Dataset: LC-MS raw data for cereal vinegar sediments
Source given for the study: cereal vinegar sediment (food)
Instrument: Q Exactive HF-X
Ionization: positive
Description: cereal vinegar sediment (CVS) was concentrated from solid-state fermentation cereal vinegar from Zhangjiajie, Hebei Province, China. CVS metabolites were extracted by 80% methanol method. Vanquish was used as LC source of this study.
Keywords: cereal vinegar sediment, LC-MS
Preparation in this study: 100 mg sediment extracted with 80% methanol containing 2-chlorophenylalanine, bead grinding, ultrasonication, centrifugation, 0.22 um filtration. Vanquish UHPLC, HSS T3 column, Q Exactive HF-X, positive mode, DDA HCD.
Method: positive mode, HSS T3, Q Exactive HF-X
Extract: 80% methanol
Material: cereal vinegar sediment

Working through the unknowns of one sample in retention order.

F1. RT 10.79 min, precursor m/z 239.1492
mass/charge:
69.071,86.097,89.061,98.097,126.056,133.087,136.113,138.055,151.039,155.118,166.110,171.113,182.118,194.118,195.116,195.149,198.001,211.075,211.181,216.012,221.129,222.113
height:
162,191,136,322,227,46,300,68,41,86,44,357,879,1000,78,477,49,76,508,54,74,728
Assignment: By mass alone: 171.113 C8H15N2O2+, 155.118 C8H15N2O+, 138.055 C7H8NO2+, 136.113 C9H14N+, 126.056 C6H8NO2+, 98.097 C6H12N+, 89.061 C4H9O2+, 86.097 C5H12N+. No formula scored well. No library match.

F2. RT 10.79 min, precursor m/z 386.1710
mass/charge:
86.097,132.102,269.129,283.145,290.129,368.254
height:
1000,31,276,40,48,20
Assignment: Tentative formulas, best first: C20H24N3O5+ (score 0.89, explains 68%). If right, neutral C20H23N3O5, [M+H]+. If C20H24N3O5+: fragment formulas: 290.129 C18H16N3O+, 269.129 C16H17N2O2+, 86.097 C5H12N+. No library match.

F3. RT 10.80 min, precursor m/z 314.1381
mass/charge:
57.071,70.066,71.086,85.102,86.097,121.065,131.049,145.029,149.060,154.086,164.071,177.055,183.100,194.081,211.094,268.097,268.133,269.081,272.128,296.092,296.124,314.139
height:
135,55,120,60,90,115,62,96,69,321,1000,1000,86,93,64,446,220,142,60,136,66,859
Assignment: Ion C18H20NO4+, likely [M+H]+ of C18H19NO4; structure open. Estimated probability 0.86.
Peak formulas, by exact mass: 57.071 C4H9+ | 70.066 C4H8N+ | 71.086 C5H11+ | 85.102 C6H13+ | 86.097 C5H12N+ | 121.065 C8H9O+ (C10H11NO3 lost) | 131.049 C9H7O+ (C9H13NO3 lost) | 145.029 C9H5O2+ (C9H15NO2 lost) | 149.060 C9H9O2+ (C9H11NO2 lost) | 154.086 C8H12NO2+ (C10H8O2 lost) | 164.071 C9H10NO2+ (C9H10O2 lost) | 177.055 C10H9O3+ (C8H11NO lost) | 194.081 C10H12NO3+ (C8H8O lost) | 269.081 C16H13O4+ (C2H7N lost) | 314.139 C18H20NO4+ precursor

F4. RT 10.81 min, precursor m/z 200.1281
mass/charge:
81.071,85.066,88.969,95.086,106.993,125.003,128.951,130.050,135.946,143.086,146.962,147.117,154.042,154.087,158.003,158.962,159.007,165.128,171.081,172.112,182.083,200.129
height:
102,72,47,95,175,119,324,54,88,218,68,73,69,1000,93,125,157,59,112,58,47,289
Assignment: Ion C10H18NO3+, likely [M+H]+ of C10H17NO3; structure open.

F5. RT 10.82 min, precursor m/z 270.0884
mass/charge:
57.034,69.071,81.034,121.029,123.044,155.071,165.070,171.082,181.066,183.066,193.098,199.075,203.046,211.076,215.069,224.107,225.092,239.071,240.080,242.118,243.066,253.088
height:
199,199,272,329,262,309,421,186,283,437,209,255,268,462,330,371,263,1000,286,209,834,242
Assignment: Precursor loses CH2O to 240.080. By mass alone: 155.071 C8H11O3+, 123.044 C7H7O2+, 81.034 C5H5O+, 57.034 C3H5O+. Tentative formulas, best first: C12H17NO4P+ (score 0.32, explains 64%). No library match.

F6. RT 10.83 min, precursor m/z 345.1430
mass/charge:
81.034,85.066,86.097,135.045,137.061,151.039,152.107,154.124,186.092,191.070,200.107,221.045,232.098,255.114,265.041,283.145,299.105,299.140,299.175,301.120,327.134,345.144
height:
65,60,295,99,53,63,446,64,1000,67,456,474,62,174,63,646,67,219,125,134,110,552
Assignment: Precursor loses H2O to 327.134, CH2O2 to 299.140. By mass alone: 154.124 C9H16NO+, 152.107 C9H14NO+, 151.039 C8H7O3+, 137.061 C8H9O2+, 81.034 C5H5O+. No formula scored well. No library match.

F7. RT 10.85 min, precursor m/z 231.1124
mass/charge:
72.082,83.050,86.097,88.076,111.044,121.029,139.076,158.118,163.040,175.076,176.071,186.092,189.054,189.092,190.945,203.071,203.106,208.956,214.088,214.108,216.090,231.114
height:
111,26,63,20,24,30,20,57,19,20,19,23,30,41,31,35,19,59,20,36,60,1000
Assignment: Tentative composition C13H15N2O2+. Estimated probability 0.85.
Peak formulas, by exact mass: 72.082 C4H10N+ (C9H5NO2 lost) | 83.050 C5H7O+ (C8H8N2O lost) | 88.076 C4H10NO+ (C9H5NO lost) | 111.044 C6H7O2+ (C7H8N2 lost) | 121.029 C7H5O2+ (C6H10N2 lost) | 139.076 C8H11O2+ (C5H4N2 lost) | 175.076 C11H11O2+ (C2H4N2 lost) | 176.071 C10H10NO2+ (C3H5N lost) | 186.092 C12H12NO+ (CH3NO lost) | 189.092 C12H13O2+ (CH2N2 lost) | 214.088 C13H12NO2+ (NH3 lost) | 216.090 C12H12N2O2+• | 231.114 C13H15N2O2+ precursor

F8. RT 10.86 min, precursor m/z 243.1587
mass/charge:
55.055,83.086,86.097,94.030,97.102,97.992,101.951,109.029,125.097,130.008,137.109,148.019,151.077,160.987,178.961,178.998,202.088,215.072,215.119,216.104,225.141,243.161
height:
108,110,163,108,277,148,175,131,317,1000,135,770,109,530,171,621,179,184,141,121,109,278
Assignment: Precursor loses C6H10O4 to 97.102. By mass alone: 125.097 C8H13O+, 97.102 C7H13+, 83.086 C6H11+. No formula scored well. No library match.
